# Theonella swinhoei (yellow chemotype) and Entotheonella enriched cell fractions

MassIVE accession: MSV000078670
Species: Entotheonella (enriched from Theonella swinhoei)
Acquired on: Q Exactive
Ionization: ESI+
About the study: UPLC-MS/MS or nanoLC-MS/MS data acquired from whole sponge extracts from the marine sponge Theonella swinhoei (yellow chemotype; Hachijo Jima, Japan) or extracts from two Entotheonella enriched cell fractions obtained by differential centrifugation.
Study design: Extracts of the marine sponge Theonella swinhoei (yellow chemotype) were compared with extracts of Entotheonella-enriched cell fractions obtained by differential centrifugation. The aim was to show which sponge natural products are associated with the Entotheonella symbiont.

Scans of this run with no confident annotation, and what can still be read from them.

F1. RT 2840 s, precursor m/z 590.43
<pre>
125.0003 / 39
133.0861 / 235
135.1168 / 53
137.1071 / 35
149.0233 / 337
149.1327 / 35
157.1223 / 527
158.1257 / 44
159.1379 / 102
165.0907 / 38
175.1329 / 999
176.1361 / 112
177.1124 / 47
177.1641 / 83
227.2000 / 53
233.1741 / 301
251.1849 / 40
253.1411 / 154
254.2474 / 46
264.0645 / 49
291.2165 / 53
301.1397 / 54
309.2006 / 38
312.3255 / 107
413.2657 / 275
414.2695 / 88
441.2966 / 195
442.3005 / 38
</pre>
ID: Small ions: 135.1168 C10H15+.

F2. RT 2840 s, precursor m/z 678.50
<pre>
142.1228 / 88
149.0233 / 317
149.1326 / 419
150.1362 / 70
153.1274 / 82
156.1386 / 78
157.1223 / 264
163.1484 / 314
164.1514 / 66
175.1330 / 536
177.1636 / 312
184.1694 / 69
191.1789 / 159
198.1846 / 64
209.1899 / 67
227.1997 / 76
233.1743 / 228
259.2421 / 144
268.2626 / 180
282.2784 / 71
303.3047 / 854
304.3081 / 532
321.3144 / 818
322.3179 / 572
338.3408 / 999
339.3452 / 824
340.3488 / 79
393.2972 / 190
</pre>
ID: Small ions: 163.1484 C12H19+, 156.1386 C9H18NO+, 149.1326 C11H17+.

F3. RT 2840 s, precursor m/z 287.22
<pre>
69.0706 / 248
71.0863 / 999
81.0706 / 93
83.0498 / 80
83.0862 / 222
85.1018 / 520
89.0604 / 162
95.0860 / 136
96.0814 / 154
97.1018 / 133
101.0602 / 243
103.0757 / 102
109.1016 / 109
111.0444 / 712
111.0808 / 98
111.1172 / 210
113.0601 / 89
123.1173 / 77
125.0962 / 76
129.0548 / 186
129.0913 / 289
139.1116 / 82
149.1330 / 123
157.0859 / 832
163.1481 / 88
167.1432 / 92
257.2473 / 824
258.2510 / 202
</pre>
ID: Small ions: 129.0913 C7H13O2+, 129.0548 C6H9O3+, 103.0757 C5H11O2+, 96.0814 C6H10N+, 85.1018 C6H13+, 83.0862 C6H11+, 83.0498 C5H7O+, 81.0706 C6H9+, 71.0863 C5H11+, 69.0706 C5H9+.
